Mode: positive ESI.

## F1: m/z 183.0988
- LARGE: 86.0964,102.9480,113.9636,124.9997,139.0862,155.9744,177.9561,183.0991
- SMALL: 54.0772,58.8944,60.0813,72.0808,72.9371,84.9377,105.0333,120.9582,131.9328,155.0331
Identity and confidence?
Likely inorganic or metal-containing ion. A better scan would help confirm this. Estimated probability 0.78. It comes off at 0.8 min.

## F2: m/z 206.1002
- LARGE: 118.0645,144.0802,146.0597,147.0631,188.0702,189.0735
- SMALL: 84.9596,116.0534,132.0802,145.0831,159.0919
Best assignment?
[M+H]+ of C11H12N2O2, probably Tryptophan, NC(Cc1c[nH]c2ccccc12)C(=O)O. The selected precursor is its M+1 isotope peak. Estimated probability 0.79. It comes off at 0.9 min.

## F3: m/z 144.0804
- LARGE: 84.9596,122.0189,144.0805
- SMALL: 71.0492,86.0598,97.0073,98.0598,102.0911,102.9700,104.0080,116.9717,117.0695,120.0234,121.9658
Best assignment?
Best ion formula, uncertain: C10H10N+. The call may need more than this one scan. It comes off at 0.9 min.

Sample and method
Organism: Mus musculus
Instrument: Q Exactive
Preparation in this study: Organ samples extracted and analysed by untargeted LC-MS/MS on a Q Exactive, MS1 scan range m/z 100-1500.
Sex: female
Material: thymus
Data set: ABX 3D Mouse Plates 22-28
Accession: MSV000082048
